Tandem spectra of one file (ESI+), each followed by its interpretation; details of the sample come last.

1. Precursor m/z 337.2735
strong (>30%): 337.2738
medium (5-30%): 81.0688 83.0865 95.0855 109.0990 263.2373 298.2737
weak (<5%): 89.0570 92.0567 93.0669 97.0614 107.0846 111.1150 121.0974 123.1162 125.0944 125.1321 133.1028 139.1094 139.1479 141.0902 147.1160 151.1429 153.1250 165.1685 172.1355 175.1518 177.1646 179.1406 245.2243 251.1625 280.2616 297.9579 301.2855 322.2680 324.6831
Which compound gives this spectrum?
Fragments with one fitting formula: 147.1160 C11H15+, 141.0902 C8H13O2+, 139.1479 C10H19+, 125.1321 C9H17+, 123.1162 C9H15+, 111.1150 C8H15+, 107.0846 C8H11+, 95.0855 C7H11+, 81.0688 C6H9+. It comes off at 320 s.

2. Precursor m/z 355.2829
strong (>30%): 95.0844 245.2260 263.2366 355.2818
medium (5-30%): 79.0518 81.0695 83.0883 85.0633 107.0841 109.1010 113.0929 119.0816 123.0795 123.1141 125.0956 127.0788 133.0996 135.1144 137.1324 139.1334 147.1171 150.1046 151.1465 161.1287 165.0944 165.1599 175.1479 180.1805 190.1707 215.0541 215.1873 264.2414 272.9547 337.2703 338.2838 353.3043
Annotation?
Composition C21H39O4+; not identified further. This scan alone may not settle the call. It comes off at 324 s.

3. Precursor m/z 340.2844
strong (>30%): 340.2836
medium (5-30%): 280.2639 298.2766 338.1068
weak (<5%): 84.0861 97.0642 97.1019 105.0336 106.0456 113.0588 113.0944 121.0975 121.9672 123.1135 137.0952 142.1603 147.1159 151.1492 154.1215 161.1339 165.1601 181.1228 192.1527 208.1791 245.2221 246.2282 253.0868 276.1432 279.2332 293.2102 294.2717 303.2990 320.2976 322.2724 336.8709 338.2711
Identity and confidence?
Composition C20H38NO3+; not identified further. It comes off at 318 s.

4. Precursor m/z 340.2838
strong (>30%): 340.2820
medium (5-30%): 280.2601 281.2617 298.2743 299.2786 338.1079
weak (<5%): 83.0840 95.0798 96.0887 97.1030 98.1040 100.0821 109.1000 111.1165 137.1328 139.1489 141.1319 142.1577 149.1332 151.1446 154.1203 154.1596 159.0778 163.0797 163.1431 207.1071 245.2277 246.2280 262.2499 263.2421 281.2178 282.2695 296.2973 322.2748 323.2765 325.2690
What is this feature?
Composition C20H38NO3+; not identified further. This scan alone may not settle the call. It comes off at 322 s.

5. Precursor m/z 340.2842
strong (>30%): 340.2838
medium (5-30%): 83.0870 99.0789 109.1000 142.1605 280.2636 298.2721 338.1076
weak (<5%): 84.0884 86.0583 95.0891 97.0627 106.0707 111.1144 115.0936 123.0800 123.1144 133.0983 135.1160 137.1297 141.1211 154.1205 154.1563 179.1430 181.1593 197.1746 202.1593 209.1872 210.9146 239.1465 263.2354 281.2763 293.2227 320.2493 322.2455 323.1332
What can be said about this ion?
Composition C20H38NO3+; not identified further. It comes off at 318 s.

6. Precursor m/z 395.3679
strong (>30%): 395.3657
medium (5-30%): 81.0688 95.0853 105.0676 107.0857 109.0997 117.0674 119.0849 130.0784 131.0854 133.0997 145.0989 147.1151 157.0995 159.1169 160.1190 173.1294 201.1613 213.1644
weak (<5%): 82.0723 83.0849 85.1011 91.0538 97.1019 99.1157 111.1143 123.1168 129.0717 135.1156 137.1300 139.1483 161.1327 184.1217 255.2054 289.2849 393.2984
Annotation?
Ion formula probably C29H47+. It comes off at 326 s.

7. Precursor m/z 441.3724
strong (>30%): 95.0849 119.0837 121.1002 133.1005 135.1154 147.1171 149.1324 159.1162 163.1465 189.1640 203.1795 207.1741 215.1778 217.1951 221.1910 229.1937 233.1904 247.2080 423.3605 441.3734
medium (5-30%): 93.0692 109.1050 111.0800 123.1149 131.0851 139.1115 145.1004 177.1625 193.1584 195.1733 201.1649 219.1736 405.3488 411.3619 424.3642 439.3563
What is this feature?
Tentative formulas, best first: C30H49O2+, score 0.90. If C30H49O2+: fragment formulas: 423.3605 C30H47O+, 405.3488 C30H45+, 229.1937 C17H25+, 219.1736 C15H23O+, 215.1778 C16H23+, 195.1733 C13H23O+, 177.1625 C13H21+, 163.1465 C12H19+, 159.1162 C12H15+, 145.1004 C11H13+, 139.1115 C9H15O+, 135.1154 C10H15+, 133.1005 C10H13+, 131.0851 C10H11+, 123.1149 C9H15+, 121.1002 C9H13+, 119.0837 C9H11+, 111.0800 C7H11O+, 95.0849 C7H11+, 93.0692 C7H9+. Losses from the precursor: H2O to 423.3605, 2 H2O to 405.3488. It comes off at 325 s.

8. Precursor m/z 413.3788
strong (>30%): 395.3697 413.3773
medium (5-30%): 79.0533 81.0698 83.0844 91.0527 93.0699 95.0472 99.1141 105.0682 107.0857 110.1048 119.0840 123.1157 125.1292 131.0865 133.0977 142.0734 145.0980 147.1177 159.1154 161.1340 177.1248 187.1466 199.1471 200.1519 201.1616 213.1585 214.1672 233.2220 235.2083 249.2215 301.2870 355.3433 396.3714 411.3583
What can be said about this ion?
Fragments with one fitting formula: 159.1154 C12H15+, 123.1157 C9H15+, 119.0840 C9H11+, 107.0857 C8H11+, 93.0699 C7H9+, 91.0527 C7H7+, 83.0844 C6H11+, 81.0698 C6H9+, 79.0533 C6H7+. It comes off at 318 s.

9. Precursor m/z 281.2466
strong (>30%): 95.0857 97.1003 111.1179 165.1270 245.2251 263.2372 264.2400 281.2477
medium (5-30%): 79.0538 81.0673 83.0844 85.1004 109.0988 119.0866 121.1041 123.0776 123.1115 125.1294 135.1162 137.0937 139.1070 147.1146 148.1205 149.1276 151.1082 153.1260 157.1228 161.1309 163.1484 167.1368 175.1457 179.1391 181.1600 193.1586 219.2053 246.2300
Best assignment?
Composition C18H33O2+; not identified further. This scan alone may not settle the call. It comes off at 321 s.

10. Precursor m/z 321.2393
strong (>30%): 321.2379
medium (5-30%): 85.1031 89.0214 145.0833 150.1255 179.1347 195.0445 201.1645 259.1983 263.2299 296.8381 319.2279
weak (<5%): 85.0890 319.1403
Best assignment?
Composition C18H34NaO3+; not identified further. This ion alone may not settle the call. It comes off at 322 s.

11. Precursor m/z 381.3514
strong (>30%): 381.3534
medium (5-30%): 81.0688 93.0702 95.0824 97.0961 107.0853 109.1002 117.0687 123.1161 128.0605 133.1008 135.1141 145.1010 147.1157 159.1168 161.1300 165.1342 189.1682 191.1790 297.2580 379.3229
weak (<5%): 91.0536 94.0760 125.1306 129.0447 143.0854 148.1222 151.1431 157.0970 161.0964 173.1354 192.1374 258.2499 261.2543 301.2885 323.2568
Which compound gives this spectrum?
Fragments with one fitting formula: 147.1157 C11H15+, 145.1010 C11H13+, 133.1008 C10H13+, 125.1306 C9H17+, 123.1161 C9H15+, 117.0687 C9H9+, 109.1002 C8H13+, 107.0853 C8H11+, 91.0536 C7H7+, 81.0688 C6H9+. Often a marker: 91.0536 (benzyl or tropylium); isomers are possible. It comes off at 317 s.

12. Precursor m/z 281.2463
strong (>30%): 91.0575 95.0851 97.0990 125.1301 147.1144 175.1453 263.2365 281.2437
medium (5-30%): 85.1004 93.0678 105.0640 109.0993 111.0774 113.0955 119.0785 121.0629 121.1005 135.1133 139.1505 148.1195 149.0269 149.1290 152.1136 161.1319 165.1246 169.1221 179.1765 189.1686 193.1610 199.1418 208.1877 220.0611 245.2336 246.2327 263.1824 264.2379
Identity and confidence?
Composition C18H33O2+; not identified further. This scan alone may not settle the call. Much of the strong signal is not assigned to this ion. It comes off at 323 s.

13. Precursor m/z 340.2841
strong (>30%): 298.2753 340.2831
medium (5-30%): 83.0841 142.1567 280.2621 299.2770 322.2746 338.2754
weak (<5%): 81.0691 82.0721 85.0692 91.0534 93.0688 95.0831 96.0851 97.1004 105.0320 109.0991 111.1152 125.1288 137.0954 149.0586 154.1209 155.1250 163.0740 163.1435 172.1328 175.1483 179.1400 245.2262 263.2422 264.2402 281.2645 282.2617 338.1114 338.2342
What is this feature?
Composition C20H38NO3+; not identified further. This scan alone may not settle the call. It comes off at 321 s.

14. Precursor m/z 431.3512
strong (>30%): 151.0749 [C9H11O2+] 431.3498 [C28H47O3+ (precursor)]
medium (5-30%): 93.0696 [C7H9+] 152.0784 191.1068 203.1100 205.1191 217.1201 [C14H17O2+] 221.1187 231.1326 414.3487 429.2609
weak (<5%): 81.0687 [C6H9+] 95.0861 97.1016 111.1169 121.0987 123.1172 124.0824 135.0788 [C9H11O+] 138.0681 152.1514 164.0782 169.1204 184.0720 187.0724 188.0850 196.1183 225.1916 275.2771 307.2287 317.2462 413.3399 413.5096 424.0420 429.3363
What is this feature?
Ion formula probably C28H47O3+. This scan alone may not settle the call. Estimated probability 0.79. It comes off at 325 s.

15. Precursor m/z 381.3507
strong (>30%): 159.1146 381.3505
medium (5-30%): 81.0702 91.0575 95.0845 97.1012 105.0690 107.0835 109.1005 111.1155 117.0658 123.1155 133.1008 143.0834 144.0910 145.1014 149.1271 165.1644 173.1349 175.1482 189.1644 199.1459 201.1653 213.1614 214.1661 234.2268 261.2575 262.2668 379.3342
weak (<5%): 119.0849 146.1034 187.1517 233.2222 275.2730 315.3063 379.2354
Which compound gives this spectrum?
Ion formula probably C28H45+. It comes off at 317 s.

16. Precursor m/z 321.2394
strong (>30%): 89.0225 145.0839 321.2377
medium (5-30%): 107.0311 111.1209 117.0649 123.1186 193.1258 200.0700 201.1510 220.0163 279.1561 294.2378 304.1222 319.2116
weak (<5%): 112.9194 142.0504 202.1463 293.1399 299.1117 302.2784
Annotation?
Composition C18H34NaO3+; not identified further. This ion alone may not settle the call. It comes off at 316 s.

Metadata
Organism: Homo sapiens
Instrument: maXis
Material: feces (swab extract)
Extract: 90% ethanol
Title: AMG 500 09202016
